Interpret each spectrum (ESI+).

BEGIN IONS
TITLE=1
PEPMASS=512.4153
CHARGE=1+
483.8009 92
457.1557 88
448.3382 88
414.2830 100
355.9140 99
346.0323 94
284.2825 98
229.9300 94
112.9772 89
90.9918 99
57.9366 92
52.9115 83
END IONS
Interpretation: Ion formula C26H58NO8+; adduct and structure open. This scan alone may not settle the call. Observed at 658 s.

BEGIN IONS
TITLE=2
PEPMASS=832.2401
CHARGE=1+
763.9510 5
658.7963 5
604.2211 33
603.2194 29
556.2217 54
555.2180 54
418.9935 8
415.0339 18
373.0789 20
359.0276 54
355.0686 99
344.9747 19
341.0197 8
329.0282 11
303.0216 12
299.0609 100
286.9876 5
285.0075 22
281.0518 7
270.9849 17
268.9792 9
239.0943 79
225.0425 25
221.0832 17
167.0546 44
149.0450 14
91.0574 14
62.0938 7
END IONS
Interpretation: Likely siloxane background ion. Observed at 812 s.

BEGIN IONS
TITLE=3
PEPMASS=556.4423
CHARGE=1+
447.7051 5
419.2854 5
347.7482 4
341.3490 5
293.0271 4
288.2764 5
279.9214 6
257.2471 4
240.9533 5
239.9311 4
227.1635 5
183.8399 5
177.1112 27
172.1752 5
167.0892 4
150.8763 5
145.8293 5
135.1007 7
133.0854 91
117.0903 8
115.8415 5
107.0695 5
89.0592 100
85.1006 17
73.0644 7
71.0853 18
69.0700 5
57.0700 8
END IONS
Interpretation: [M+NH4]+ of C28H58O9; probably Octaethylene glycol monododecyl ether, CCCCCCCCCCCCOCCOCCOCCOCCOCCOCCOCCOCCO or a near isomer. Likely class: Organooxygen compounds. Observed at 660 s.
Structure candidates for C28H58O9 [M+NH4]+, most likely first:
  Octaethylene glycol monododecyl ether, CCCCCCCCCCCCOCCOCCOCCOCCOCCOCCOCCOCCO 0.72
  none of these 0.28
Assigned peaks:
  57.0700 C4H9+
  69.0700 C5H9+
  71.0853 C5H11+
  73.0644 C4H9O+
  85.1006 C6H13+
  89.0592 C4H9O2+
  107.0695 C4H11O3+
  117.0903 C6H13O2+
  133.0854 C6H13O3+
  135.1007 C6H15O3+
  177.1112 C8H17O4+
  227.1635 C13H23O3+
  257.2471 C16H33O2+

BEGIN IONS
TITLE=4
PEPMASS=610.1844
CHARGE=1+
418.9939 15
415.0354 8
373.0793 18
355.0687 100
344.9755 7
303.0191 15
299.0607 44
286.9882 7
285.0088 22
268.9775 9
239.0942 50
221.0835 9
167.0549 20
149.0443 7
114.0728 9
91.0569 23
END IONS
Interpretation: Likely siloxane background ion. Observed at 820 s.

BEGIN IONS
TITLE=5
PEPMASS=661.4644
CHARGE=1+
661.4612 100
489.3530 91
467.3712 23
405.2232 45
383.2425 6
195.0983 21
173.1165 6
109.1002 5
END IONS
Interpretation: Best ion formula, uncertain: C37H66NaO8+. Observed at 702 s.
Assigned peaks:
  109.1002 C8H13+
  173.1165 C9H17O3+
  195.0983 C9H16NaO3+
  405.2232 C21H34NaO6+
  467.3712 C28H51O5+
  489.3530 C28H50NaO5+
  661.4612 C37H66NaO8+ precursor

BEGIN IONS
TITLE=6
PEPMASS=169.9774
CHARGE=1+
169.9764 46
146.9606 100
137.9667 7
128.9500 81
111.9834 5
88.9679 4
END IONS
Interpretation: Likely inorganic or metal-containing ion. Observed at 838 s.

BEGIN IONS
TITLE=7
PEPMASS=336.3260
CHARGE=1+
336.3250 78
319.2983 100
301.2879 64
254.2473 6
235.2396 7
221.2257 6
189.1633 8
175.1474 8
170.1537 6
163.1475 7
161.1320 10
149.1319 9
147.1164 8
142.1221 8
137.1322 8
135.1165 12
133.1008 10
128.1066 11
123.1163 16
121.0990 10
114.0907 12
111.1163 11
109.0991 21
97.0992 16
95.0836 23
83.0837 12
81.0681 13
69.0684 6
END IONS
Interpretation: Tentatively the lipid FA 22:2 amide (C22H41NO, [M+H]+). Observed at 669 s.
Assigned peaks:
  111.1163 C8H15+
  114.0907 C6H12NO+
  123.1163 C9H15+
  128.1066 C7H14NO+
  133.1008 C10H13+
  135.1165 C10H15+
  137.1322 C10H17+
  142.1221 C8H16NO+
  147.1164 C11H15+
  149.1319 C11H17+
  161.1320 C12H17+
  163.1475 C12H19+
  170.1537 C10H20NO+
  175.1474 C13H19+
  221.2257 C16H29+
  254.2473 C16H32NO+
  301.2879 C22H37+
  319.2983 C22H39O+
  336.3250 C22H42NO+ precursor

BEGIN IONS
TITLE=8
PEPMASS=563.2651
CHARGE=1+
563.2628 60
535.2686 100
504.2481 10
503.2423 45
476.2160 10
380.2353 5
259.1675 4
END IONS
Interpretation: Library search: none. No confident formula. Precursor loses CO to 535.2686, C2H4O2 to 503.2423. Observed at 680 s.

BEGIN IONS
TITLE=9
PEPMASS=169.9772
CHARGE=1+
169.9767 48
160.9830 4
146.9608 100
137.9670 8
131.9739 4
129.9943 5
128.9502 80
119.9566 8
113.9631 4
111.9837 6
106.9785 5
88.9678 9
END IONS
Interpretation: Likely inorganic or metal-containing ion. Observed at 837 s.

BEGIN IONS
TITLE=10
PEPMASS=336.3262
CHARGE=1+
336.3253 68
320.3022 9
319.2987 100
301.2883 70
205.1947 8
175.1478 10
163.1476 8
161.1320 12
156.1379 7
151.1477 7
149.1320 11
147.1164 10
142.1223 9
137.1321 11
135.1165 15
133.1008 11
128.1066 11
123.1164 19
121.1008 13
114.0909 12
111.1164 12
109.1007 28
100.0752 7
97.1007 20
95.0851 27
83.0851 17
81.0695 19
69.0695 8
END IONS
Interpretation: Tentatively the lipid FA 22:2 amide (C22H41NO, [M+H]+). Observed at 686 s.
Assigned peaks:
  69.0695 C5H9+
  81.0695 C6H9+
  83.0851 C6H11+
  95.0851 C7H11+
  97.1007 C7H13+
  100.0752 C5H10NO+
  109.1007 C8H13+
  111.1164 C8H15+
  114.0909 C6H12NO+
  121.1008 C9H13+
  123.1164 C9H15+
  128.1066 C7H14NO+
  133.1008 C10H13+
  135.1165 C10H15+
  137.1321 C10H17+
  142.1223 C8H16NO+
  147.1164 C11H15+
  149.1320 C11H17+
  151.1477 C11H19+
  156.1379 C9H18NO+
  161.1320 C12H17+
  163.1476 C12H19+
  175.1478 C13H19+
  205.1947 C15H25+
  301.2883 C22H37+
  319.2987 C22H39O+
  336.3253 C22H42NO+ precursor

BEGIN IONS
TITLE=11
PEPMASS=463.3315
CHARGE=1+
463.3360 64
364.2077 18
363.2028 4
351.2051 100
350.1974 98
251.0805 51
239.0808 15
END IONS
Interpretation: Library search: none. Candidate ion formulas, none certain: C30H43N2O2+ (score 0.95, explains 59%). Top candidate: [M+H]+ of C30H42N2O2. Assuming C30H43N2O2+: fragments: 351.2051 C22H27N2O2+, 251.0805 C15H11N2O2+, 239.0808 C14H11N2O2+. Observed at 765 s.

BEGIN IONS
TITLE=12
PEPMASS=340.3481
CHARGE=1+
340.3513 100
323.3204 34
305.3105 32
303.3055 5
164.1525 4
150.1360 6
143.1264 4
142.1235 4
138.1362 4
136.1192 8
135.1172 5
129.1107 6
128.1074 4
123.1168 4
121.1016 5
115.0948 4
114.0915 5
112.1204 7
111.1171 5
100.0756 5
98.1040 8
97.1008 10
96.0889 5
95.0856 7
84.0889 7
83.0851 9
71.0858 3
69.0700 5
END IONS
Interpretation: Ion formula C22H44NO+; adduct and structure open. What was isolated is the M+2 isotope of that ion. Observed at 692 s.

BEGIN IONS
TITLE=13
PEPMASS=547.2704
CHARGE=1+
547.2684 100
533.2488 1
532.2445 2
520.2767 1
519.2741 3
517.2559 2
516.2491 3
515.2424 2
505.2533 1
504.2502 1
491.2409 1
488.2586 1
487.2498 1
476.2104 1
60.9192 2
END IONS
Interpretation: Best ion formula, uncertain: C34H35N4O3+. Observed at 677 s.
Structure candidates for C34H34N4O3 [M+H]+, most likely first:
  C=CC1=C(C)C2=NC1=CC1=NC(=CC3=C(C)C4=C(O)C5(OC)C(=O)CCC6C(=C5C4=N3)NC(=C2)C6C)C(CC)=C1C 0.45
  none of these 0.55
Assigned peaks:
  476.2104 C34H26N3+
  491.2409 C31H31N4O2+
  515.2424 C33H31N4O2+
  516.2491 C33H32N4O2+•
  517.2559 C33H33N4O2+
  519.2741 C33H35N4O2+
  532.2445 C33H32N4O3+•
  547.2684 C34H35N4O3+ precursor

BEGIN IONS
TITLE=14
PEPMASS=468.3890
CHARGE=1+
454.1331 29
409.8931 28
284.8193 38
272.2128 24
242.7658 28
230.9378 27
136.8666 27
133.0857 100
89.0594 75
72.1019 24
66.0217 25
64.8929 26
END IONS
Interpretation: Best ion formula, uncertain: C24H54NO7+. Observed at 655 s.

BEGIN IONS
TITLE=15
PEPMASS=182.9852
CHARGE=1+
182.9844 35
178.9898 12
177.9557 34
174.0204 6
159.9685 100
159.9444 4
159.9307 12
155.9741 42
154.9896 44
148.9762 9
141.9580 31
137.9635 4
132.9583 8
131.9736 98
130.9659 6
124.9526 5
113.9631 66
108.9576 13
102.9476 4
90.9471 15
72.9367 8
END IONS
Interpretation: Likely inorganic or metal-containing ion. Observed at 839 s.

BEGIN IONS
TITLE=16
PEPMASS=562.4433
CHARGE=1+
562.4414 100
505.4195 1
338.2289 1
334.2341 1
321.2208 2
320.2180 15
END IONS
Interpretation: Ion C32H61NNaO5+, likely [M+Na]+ of C32H61NO5; structure open. Observed at 750 s.
Structure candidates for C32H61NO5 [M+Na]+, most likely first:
  CC(C)CCCCCCCCCCCC(=O)OC(CCCCCCCCCC(C)C)CC(=O)NCC(=O)O 0.30
  2-(8-pentadecanoyloxypentadecanoylamino)acetic acid, CCCCCCCCCCCCCCC(=O)OC(CCCCCCC)CCCCCCC(=O)NCC(=O)O 0.08
  CCCCCCCCCCCCC(CC(=O)NCC(=O)O)OC(=O)CCCCCCCCCCCC(C)C (in silico) 0.04
  CC(C)CCCCCCCCCCC(=O)OC(CCCCCCCCCCC(C)C)CC(=O)NCC(=O)O 0.03
  none of these 0.55
Assigned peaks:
  320.2180 C17H31NNaO3+
  334.2341 C18H33NNaO3+
  338.2289 C17H33NNaO4+
  505.4195 C30H58NaO4+
  562.4414 C32H61NNaO5+ precursor

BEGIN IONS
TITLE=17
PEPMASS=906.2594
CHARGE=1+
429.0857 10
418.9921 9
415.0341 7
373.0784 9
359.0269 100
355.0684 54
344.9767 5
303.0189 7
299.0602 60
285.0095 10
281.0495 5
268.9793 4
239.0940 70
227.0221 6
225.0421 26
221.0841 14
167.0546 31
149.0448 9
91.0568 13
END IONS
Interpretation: Likely siloxane background ion. Observed at 751 s.

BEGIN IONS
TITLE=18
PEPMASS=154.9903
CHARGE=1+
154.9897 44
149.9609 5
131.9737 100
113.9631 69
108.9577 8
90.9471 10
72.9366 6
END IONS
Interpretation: Likely inorganic or metal-containing ion. Observed at 838 s.

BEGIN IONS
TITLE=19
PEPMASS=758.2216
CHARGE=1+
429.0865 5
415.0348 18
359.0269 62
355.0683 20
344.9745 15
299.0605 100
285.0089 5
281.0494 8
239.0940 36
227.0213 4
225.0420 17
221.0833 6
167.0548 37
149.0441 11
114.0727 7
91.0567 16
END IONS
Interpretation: Likely siloxane background ion. Observed at 708 s.

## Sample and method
Source given for the study: environmental samples
Mass spectrometer: LTQ Orbitrap Elite
Material: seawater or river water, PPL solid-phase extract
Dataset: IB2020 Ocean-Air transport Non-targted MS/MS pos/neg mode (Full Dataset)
